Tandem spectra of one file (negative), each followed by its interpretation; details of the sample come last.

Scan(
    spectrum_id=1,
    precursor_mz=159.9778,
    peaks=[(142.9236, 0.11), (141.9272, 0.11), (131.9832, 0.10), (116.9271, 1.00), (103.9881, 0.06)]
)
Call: Likely inorganic or metal-containing ion.

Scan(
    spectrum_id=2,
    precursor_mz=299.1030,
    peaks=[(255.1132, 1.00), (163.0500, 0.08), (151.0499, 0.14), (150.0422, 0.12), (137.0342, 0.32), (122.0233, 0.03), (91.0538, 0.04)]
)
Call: Likely NPPB, O=C(O)c1cc([N+](=O)[O-])ccc1NCCCc1ccccc1 (C16H16N2O4, [M-H]-).
Ranked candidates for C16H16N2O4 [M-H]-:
  NPPB, O=C(O)c1cc([N+](=O)[O-])ccc1NCCCc1ccccc1, p=89%
  not listed, p=11%
Assigned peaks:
  255.1132 C15H15N2O2- (loss of CO2)

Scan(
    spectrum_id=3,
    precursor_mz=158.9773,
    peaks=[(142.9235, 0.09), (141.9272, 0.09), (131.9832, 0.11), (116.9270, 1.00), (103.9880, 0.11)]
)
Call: Likely inorganic or metal-containing ion.

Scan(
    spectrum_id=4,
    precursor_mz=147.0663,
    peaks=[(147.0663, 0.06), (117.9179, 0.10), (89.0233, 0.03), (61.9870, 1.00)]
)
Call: Composition C6H11O4-; not identified further. Much of the strong signal is not assigned to this ion.
